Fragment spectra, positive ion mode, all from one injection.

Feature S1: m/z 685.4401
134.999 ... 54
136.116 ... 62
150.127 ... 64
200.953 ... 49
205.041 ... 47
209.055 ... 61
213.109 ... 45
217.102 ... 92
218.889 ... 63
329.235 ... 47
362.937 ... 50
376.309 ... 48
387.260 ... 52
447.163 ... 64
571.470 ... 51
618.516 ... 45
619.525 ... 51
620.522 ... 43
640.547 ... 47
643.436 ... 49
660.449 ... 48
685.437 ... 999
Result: The ion is C42H63NaO4P+. Another ion of the same compound would help confirm this. Elutes at 13.1 min.

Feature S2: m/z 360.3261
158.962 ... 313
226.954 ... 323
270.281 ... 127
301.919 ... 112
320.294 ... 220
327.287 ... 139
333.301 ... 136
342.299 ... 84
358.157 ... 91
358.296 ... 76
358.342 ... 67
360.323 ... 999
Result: Ion formula probably C22H43NNaO+. Another ion of the same compound would help confirm this. Elutes at 13.1 min.

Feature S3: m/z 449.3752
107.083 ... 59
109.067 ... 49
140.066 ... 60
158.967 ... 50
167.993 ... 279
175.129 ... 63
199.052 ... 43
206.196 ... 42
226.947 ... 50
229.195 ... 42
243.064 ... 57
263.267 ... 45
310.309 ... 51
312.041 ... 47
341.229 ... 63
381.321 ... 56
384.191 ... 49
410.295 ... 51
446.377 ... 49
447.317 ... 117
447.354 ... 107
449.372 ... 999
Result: Ion formula probably C27H49N2O3+. Another ion of the same compound would help confirm this. Elutes at 13.0 min.

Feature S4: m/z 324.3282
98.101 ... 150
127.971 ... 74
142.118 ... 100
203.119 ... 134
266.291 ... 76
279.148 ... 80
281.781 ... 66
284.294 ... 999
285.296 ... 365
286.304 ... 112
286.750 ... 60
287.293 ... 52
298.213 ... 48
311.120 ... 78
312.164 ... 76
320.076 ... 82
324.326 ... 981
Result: Ion formula probably C21H42NO+. Elutes at 13.3 min.
Peak assignments: 284.294 = C18H38NO+ (C3H4 lost); 324.326 = precursor

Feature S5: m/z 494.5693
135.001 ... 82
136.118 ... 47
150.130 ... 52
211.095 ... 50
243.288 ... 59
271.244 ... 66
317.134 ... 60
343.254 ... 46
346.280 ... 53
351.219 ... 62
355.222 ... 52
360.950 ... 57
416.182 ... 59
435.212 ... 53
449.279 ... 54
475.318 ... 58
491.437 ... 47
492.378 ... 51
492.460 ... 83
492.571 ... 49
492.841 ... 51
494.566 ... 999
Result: Ion formula probably C34H72N+. A better scan would help confirm this. Elutes at 12.6 min.

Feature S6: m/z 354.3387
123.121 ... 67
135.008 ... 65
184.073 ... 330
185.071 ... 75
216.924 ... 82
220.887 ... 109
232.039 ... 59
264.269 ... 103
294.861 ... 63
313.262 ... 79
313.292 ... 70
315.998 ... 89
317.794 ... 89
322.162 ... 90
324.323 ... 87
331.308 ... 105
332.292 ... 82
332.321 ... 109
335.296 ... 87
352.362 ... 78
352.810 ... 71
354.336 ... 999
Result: Mass differences fit CH2O to 324.323. Elutes at 13.2 min.

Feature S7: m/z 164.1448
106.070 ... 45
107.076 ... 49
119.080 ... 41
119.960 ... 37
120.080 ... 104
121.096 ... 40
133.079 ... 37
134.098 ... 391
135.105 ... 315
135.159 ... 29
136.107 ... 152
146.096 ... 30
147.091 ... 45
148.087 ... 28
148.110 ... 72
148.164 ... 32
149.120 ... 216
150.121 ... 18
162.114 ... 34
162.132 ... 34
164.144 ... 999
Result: C11H18N+; most likely C11H17N as [M+H]+. No structure assigned. A better scan would help confirm this. Elutes at 13.2 min.
Peak assignments: 120.080 = C8H10N+ (C3H8 lost); 134.098 = C9H12N+ (C2H6 lost); 148.110 = C10H14N+ (CH4 lost); 164.144 = precursor

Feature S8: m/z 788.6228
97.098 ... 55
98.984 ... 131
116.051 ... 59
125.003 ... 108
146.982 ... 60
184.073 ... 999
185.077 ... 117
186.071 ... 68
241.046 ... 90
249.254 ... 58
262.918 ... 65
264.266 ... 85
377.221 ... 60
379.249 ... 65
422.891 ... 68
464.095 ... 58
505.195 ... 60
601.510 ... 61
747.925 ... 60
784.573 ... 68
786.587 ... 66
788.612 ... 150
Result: C44H87NO8P+; most likely C44H86NO8P as [M+H]+. No structure assigned. Class: Glycerophospholipids. Elutes at 12.5 min.
Peak assignments: 98.984 = H4O4P+; 116.051 = C8H6N+; 264.266 = C18H34N+; 377.221 = C22H34O3P+; 379.249 = C22H35O5+; 788.612 = precursor

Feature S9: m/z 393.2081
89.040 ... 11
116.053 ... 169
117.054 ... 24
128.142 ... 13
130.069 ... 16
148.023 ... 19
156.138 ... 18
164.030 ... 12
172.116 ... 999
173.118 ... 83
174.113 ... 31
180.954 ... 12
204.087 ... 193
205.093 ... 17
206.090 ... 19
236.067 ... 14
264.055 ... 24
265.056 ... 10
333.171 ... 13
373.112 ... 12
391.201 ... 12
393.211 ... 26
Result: C18H37N2OS3+; most likely C18H36N2OS3 as [M+H]+. No structure assigned. Elutes at 12.6 min.
Possible structures for C18H36N2OS3 [M+H]+ (probability): CCCCN(CCCC)C(=O)SSC(=S)N(CCCC)CCCC (in silico): 0.19; none of these: 0.81
Peak assignments: 116.053 = C5H10NS+; 172.116 = C9H18NS+; 204.087 = C9H18NS2+ (C9H19NOS lost)

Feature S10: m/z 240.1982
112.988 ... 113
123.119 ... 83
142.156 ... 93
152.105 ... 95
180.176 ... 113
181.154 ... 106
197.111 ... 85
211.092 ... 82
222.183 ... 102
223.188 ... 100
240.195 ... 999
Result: Ion formula probably C14H26NO2+. A better scan would help confirm this. Elutes at 13.0 min.

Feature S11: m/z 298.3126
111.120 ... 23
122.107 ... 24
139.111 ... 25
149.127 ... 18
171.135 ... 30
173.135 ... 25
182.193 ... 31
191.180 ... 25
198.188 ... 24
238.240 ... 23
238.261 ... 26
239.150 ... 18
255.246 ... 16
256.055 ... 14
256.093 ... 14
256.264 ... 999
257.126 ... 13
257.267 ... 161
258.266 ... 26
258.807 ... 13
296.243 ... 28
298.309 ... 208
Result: C19H40NO+; most likely C19H39NO as [M+H]+. No structure assigned. Class: Fatty Acyls. A better scan would help confirm this. Elutes at 12.7 min.
Possible structures for C19H39NO [M+H]+ (probability): Palmitoylisopropylamide, CCCCCCCCCCCCCCCC(=O)NC(C)C: 0.30; Hexadecanoic acid propylamide, CCCCCCCCCCCCCCCC(=O)NCCC: 0.03; none of these: 0.67
Peak assignments: 256.264 = C16H34NO+ (C3H6 lost); 298.309 = precursor

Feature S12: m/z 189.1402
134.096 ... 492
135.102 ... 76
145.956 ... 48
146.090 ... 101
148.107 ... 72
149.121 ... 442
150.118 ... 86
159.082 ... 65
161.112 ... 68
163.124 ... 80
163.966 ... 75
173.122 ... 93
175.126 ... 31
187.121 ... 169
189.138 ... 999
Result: C12H17N2+; most likely C12H16N2 as [M+H]+. No structure assigned. Elutes at 13.0 min.
Possible structures for C12H16N2 [M+H]+ (probability): Ipidacrine, Nc1c2c(nc3c1CCC3)CCCC2: 0.44; none of these: 0.56
Peak assignments: 134.096 = C9H12N+ (C3H5N lost); 163.124 = C10H15N2+ (C2H2 lost); 189.138 = precursor

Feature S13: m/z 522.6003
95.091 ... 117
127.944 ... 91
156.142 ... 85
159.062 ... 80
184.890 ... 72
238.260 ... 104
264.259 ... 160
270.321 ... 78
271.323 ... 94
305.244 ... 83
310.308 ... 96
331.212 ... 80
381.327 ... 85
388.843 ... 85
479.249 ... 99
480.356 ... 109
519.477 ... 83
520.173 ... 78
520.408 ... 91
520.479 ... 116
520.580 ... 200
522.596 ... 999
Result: Ion formula probably C36H76N+. Elutes at 12.7 min.

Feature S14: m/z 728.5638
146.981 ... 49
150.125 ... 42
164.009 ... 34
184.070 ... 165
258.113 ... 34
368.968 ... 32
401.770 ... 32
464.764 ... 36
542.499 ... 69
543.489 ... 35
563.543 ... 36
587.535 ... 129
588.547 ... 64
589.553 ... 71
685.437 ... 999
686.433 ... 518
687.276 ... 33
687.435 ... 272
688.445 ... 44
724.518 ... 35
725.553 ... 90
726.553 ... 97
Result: Ion formula probably C41H79NO7P+. Much of the strong signal is not assigned to this ion. Elutes at 13.2 min.

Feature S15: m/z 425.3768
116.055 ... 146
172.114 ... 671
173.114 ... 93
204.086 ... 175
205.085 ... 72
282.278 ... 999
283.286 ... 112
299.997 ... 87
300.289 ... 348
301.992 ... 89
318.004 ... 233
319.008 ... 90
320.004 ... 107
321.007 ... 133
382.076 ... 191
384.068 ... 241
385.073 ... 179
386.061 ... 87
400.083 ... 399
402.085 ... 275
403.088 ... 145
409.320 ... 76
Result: C25H49N2O3+; most likely C25H48N2O3 as [M+H]+. No structure assigned. Elutes at 12.7 min.

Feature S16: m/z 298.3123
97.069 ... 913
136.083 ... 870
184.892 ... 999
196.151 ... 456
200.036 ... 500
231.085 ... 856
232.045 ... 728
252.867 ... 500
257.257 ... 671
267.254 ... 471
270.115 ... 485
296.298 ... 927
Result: Ion formula probably C19H40NO+. A better scan would help confirm this. Elutes at 13.1 min.

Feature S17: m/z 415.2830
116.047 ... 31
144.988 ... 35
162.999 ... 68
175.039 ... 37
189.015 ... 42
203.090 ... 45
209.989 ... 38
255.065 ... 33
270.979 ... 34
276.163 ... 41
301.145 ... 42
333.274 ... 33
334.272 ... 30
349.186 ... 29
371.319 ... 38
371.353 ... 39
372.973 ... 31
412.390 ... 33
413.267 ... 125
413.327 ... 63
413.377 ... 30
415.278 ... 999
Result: Ion formula probably C26H39O4+. A better scan would help confirm this. Elutes at 13.3 min.

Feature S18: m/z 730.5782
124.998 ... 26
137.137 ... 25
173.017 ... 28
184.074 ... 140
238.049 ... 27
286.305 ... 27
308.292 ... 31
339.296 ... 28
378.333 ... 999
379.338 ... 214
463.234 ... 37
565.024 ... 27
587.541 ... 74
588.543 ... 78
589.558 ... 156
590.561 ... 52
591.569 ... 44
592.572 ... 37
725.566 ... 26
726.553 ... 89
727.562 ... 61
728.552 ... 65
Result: Ion formula probably C41H81NO7P+. Class: Glycerophospholipids. Elutes at 12.9 min.
Peak assignments: 378.333 = C24H44NO2+; 587.541 = C39H71O3+ (C2H10NO4P lost); 588.543 = C35H75NO3P+ (C6H6O4 lost); 589.558 = C39H73O3+ (C2H8NO4P lost); 591.569 = C39H75O3+ (C2H6NO4P lost)

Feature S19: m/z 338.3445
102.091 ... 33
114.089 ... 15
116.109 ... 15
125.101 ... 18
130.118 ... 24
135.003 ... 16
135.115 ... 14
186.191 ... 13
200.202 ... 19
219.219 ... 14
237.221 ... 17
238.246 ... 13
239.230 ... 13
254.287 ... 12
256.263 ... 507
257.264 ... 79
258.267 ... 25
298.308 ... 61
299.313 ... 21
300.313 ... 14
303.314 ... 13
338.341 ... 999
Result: C22H44NO+; most likely C22H43NO as [M+H]+. No structure assigned. A better scan would help confirm this. Elutes at 13.1 min.
Peak assignments: 102.091 = C5H12NO+; 256.263 = C16H34NO+ (C6H10 lost); 298.308 = C19H40NO+ (C3H4 lost); 338.341 = precursor

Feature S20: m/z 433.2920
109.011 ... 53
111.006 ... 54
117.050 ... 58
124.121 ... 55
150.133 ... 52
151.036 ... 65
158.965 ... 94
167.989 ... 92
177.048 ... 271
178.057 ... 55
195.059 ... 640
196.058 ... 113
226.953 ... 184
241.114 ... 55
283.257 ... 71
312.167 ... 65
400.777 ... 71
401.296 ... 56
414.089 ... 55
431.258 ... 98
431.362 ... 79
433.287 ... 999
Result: C25H41N2O2S+; most likely C25H40N2O2S as [M+H]+. No structure assigned. Class: Benzothiazoles. A better scan would help confirm this. Elutes at 13.3 min.
Possible structures for C25H40N2O2S [M+H]+ (probability): CCCCCCCCCCCCCCCC(=O)OCCNc1nc2ccccc2s1 (in silico): 0.10; none of these: 0.90
Peak assignments: 109.011 = C6H5S+; 177.048 = C9H9N2S+; 195.059 = C9H11N2OS+; 433.287 = precursor

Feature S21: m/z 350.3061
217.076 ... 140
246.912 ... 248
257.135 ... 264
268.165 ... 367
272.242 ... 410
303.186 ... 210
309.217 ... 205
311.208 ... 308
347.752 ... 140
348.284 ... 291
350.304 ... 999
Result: Ion formula probably C22H40NO2+. A better scan would help confirm this. Elutes at 12.4 min.

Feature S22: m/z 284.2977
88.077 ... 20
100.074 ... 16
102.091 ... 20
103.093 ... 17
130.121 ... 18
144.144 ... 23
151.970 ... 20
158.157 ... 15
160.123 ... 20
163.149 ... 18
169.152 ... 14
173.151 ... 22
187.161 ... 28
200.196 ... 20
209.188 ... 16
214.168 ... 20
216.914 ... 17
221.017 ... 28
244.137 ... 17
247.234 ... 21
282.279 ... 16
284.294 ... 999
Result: Ion formula probably C18H38NO+. A better scan would help confirm this. Elutes at 12.5 min.

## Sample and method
Source given for the study: mixed oral bacterial isolates
Mass spectrometer: maXis
Preparation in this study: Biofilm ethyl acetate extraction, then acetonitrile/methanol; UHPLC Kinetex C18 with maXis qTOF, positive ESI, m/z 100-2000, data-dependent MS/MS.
This injection: material: biofilm extract
Project: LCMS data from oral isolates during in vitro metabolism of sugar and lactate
